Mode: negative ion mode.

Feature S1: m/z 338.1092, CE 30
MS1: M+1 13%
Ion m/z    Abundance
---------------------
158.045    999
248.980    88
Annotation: Neutral losses: C6H12O6 to 158.045. Ranked ion formulas (unconfirmed): C12H20NO10- (score 0.77, explains 82%). Top candidate: [M-H]- of C12H21NO10. Elutes at 287 s.

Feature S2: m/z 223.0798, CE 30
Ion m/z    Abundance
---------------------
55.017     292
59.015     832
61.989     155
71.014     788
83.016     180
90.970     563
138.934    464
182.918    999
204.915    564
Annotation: Fragments with one fitting formula: 71.014 C3H3O2-, 59.015 C2H3O2-. The spectrum may be mixed. Elutes at 297 s.

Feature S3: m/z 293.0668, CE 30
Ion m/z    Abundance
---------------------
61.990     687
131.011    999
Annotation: Tentative composition C14H13O7-. This scan alone may not settle the call. Some main peaks are unassigned, so the spectrum may be mixed. The spectrum may be mixed. Elutes at 292 s.

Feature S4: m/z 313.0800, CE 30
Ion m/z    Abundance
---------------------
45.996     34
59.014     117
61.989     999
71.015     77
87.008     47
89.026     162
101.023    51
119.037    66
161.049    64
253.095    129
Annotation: Ranked ion formulas (unconfirmed): C9H18N2O8P- (score 0.72, explains 89%); C14H12F3N2O3- (score 0.11, explains 92%). Under C9H18N2O8P-: peaks explained: 89.026 C3H5O3-, 87.008 C3H3O3-, 71.015 C3H3O2-, 59.014 C2H3O2-. The spectrum may be mixed. Elutes at 297 s.

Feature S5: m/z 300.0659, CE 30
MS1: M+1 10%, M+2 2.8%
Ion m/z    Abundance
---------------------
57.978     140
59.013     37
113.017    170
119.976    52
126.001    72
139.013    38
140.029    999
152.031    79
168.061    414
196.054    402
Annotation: Ranked ion formulas (unconfirmed): C11H14N3O5S- (score 0.76, explains 87%). Top candidate: [M-H]- of C11H15N3O5S. Under C11H14N3O5S-: peaks explained: 196.054 C8H10N3OS-, 140.029 C5H6N3S-, 126.001 C5H4NOS-, 119.976 C2H2NO3S-, 113.017 C4H5N2S-. Elutes at 284 s.

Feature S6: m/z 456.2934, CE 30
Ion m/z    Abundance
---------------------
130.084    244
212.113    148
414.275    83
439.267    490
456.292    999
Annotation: C20H38N7O5-; most likely C20H39N7O5 as [M-H]-. No structure assigned. Elutes at 298 s.
Annotated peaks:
  414.275 C19H36N5O5- loss of CH2N2
  439.267 C20H35N6O5- loss of NH3
  456.292 C20H38N7O5- precursor

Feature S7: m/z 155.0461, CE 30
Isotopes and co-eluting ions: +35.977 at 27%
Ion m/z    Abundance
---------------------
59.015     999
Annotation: The ion is C6H7N2O3-. Another ion of the same compound would help confirm this. Elutes at 285 s.
Annotated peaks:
  59.015 C2H3O2- loss of C4H4N2O

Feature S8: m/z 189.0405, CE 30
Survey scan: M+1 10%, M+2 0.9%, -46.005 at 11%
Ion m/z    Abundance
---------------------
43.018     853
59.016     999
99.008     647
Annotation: The ion is C7H9O6-. Elutes at 285 s.
Annotated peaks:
  43.018 C2H3O- loss of C5H6O5
  99.008 C4H3O3- loss of C3H6O3

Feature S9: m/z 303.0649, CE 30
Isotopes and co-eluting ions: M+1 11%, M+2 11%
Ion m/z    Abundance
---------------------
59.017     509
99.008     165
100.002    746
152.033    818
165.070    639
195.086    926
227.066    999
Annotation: Ranked ion formulas (unconfirmed): C11H15N2O6S- (score 0.56, explains 72%). Top candidate: [M-H]- of C11H16N2O6S. Under C11H15N2O6S-: fragments: 227.066 C9H11N2O5-, 99.008 C4H3O3-. Elutes at 295 s.

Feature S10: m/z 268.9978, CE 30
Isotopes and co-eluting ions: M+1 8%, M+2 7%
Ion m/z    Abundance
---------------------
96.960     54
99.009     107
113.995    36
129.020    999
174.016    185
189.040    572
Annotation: C7H9O9S-; most likely C7H10O9S as [M-H]-. No structure assigned. Elutes at 285 s.
Possible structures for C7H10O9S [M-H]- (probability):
  13% COC1=C(OS(=O)(=O)O)C(=O)OC1C(O)CO (in silico)
  8% COC1=C(OS(=O)(=O)O)C(C(O)CO)OC1=O (in silico)
  79% not listed
Annotated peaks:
  96.960 HO4S- loss of C7H8O5
  99.009 C4H3O3- loss of C3H6O6S
  129.020 C5H5O4- loss of C2H4O5S
  174.016 C6H6O6-•
  189.040 C7H9O6- loss of SO3

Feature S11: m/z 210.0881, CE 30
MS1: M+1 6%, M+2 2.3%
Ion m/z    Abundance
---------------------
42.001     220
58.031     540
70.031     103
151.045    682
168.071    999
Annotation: Tentative composition C9H12N3O3-. This scan alone may not settle the call. Some main peaks are unassigned, so the spectrum may be mixed. Elutes at 290 s.

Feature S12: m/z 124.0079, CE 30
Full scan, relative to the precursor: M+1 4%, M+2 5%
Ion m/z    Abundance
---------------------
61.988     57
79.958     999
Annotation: Taurine, NCCS(=O)(=O)O; C2H7NO3S, [M-H]-. No standard was run. Elutes at 284 s.
Possible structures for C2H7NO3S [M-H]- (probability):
  93% Taurine, NCCS(=O)(=O)O
  4% dimethylsulfamic acid, CN(C)S(=O)(=O)O
  3% not listed

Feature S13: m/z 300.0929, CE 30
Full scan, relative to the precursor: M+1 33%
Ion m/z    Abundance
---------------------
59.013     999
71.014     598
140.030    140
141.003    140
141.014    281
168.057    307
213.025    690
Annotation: Fragments with one fitting formula: 71.014 C3H3O2-, 59.013 C2H3O2-. Elutes at 288 s.

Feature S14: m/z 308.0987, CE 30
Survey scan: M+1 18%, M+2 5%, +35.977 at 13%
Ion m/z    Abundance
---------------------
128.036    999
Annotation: Tentatively NC(CCC(=O)OC1OC(CO)C(O)C(O)C1O)C(=O)O or a related isomer (C11H19NO9, [M-H]-). This scan alone may not settle the call. Elutes at 284 s.
Possible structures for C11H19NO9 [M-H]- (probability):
  30% NC(CCC(=O)OC1OC(CO)C(O)C(O)C1O)C(=O)O
  70% not listed
Annotated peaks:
  128.036 C5H6NO3- loss of C6H12O6

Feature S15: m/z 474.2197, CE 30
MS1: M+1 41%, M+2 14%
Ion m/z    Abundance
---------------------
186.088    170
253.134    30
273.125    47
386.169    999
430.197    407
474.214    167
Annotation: Tentative composition C19H32N5O9-. Elutes at 297 s.
Annotated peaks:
  186.088 C7H12N3O3-
  386.169 C15H24N5O7- loss of C4H8O2
  430.197 C17H28N5O8- loss of C2H4O

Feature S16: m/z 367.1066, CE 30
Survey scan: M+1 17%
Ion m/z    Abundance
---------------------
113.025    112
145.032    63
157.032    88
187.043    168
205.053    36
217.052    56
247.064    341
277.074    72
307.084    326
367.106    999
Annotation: Neutral losses: C6H10O5 to 205.053, C6H12O6 to 187.043. Fragments with one fitting formula: 113.025 C5H5O3-. Often a marker: 113.025 (hexuronic acid or hexose fragment); isomers are possible. Elutes at 285 s.

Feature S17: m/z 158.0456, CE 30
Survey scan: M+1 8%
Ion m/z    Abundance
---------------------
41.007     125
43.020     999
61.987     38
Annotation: Tentative composition C6H8NO4-. This scan alone may not settle the call. Elutes at 287 s.

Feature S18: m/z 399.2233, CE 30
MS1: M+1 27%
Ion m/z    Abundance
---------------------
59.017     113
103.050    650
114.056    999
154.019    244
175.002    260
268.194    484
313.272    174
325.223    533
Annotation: Neutral losses: C2H2O3 to 325.223. Fragments with one fitting formula: 114.056 C5H8NO2-. Elutes at 283 s.

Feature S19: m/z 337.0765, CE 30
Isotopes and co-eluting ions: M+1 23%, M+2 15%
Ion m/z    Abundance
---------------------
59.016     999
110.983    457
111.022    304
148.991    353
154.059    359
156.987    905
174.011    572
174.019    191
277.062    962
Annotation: Tentative composition C12H17O11-. This scan alone may not settle the call. Some main peaks are unassigned, so the spectrum may be mixed. Elutes at 293 s.

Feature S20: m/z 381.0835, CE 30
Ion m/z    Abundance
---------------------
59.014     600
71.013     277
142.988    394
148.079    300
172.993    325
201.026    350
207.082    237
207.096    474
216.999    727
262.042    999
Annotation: Fragments with one fitting formula: 71.013 C3H3O2-, 59.014 C2H3O2-. Elutes at 290 s.

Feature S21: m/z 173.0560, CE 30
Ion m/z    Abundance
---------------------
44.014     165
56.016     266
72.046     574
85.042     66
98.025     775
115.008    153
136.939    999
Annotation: Neutral losses: C2H5NO2 to 98.025, C5H7NO3 to 44.014. Fragments with one fitting formula: 98.025 C4H4NO2-, 72.046 C3H6NO-. Elutes at 287 s.

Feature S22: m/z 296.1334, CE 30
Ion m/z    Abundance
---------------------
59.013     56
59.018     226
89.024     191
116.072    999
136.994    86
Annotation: Tentative composition C12H18N5O4-. This scan alone may not settle the call. The spectrum may be mixed. Elutes at 290 s.
Annotated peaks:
  59.013 C2H3O2-
  89.024 C3H5O3-
  116.072 C5H10NO2- loss of C7H8N4O2

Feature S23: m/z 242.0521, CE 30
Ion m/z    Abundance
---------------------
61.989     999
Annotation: The ion is C6H12NO9-. This scan alone may not settle the call. Elutes at 283 s.

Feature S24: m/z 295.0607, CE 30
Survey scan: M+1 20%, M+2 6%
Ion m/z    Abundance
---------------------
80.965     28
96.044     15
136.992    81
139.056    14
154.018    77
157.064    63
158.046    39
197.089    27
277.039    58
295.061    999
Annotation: Tentative composition C9H15N2O7S-. Elutes at 289 s.
Annotated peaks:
  80.965 HO3S-
  136.992 C3H5O4S- loss of C6H10N2O3
  139.056 C3H11N2O2S- loss of C6H4O5
  154.018 C3H8NO4S- loss of C6H7NO3
  158.046 C6H8NO4- loss of C3H7NO3S
  295.061 C9H15N2O7S- precursor

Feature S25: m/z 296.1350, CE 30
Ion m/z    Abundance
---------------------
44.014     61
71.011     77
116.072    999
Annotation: Tentative composition C12H18N5O4-. This scan alone may not settle the call. The spectrum may be mixed. Elutes at 295 s.
Annotated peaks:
  44.014 CH2NO-
  116.072 C5H10NO2- loss of C7H8N4O2

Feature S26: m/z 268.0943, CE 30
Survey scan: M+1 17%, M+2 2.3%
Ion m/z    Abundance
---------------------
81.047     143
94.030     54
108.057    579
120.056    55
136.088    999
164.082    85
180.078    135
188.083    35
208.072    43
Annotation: Fragments with one fitting formula: 81.047 C4H5N2-. Ranked ion formulas (unconfirmed): C11H14N3O5- (score 0.13, explains 87%). Elutes at 297 s.

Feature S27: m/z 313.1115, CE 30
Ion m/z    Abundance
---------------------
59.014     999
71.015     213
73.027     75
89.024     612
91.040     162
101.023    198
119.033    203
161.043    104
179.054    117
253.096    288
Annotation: C11H21O10-; most likely C11H22O10 as [M-H]-. No structure assigned. This scan alone may not settle the call. Elutes at 291 s.
Possible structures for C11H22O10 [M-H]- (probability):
  6% OCC(O)C(O)C(O)COC1OC(CO)C(O)C(O)C1O
  4% 4-O-(beta-Glucopyranosyl)-ribitol, OCC(O)C(O)C(CO)OC1OC(CO)C(O)C(O)C1O
  90% not listed
Annotated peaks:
  59.014 C2H3O2-
  71.015 C3H3O2-
  89.024 C3H5O3-
  91.040 C3H7O3-

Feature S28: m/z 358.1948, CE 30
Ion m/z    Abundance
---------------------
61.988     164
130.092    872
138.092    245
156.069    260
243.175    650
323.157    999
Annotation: Tentative composition C16H28N3O6-. This scan alone may not settle the call. Elutes at 296 s.

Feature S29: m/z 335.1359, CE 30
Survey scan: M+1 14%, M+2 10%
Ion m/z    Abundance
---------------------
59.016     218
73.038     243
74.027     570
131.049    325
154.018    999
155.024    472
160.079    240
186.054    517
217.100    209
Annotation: Tentative composition C15H19N4O5-. Elutes at 285 s.

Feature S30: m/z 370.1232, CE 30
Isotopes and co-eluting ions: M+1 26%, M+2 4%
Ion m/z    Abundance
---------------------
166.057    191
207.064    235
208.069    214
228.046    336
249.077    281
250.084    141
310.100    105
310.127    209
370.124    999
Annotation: Tentative composition C17H21O9-. What was isolated is the M+1 isotope of that ion. Elutes at 286 s.

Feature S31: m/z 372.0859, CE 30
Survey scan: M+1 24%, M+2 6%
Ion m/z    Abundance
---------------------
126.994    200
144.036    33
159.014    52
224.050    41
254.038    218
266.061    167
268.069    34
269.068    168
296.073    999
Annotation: Ranked ion formulas (unconfirmed): C14H18N3O7S- (score 0.61, explains 100%). Top candidate: [M-H]- of C14H19N3O7S. Under C14H18N3O7S-: fragments: 266.061 C11H12N3O3S-, 254.038 C13H8N3OS-, 224.050 C9H10N3O2S-. Elutes at 286 s.

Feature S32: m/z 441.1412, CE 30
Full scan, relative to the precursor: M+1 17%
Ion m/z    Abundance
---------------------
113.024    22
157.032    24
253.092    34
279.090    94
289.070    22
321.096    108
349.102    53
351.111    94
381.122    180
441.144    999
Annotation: Neutral losses: C2H4O2 to 381.122, C6H10O5 to 279.090. Fragments with one fitting formula: 113.024 C5H5O3-. Elutes at 292 s.

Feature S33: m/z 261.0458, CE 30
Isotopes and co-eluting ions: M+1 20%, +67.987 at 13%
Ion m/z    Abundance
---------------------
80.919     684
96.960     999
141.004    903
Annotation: Reads as inorganic or metal-containing ion. This scan alone may not settle the call. Elutes at 290 s.

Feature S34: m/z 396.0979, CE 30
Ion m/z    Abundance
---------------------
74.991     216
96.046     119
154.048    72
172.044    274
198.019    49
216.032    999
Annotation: Fragments with one fitting formula: 96.046 C5H6NO-. Elutes at 292 s.

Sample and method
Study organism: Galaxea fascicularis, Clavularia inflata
Instrument: ABI Sciex 6600 TripleTOF
This injection: material: whole coral holobiont; treatment: heat stress (33 °C); method: HILIC, negative mode; time: 72 h; chromatography: HILIC; ACQUITY UPLC BEH Amide (100 x 2.1mm,1.7um)
Data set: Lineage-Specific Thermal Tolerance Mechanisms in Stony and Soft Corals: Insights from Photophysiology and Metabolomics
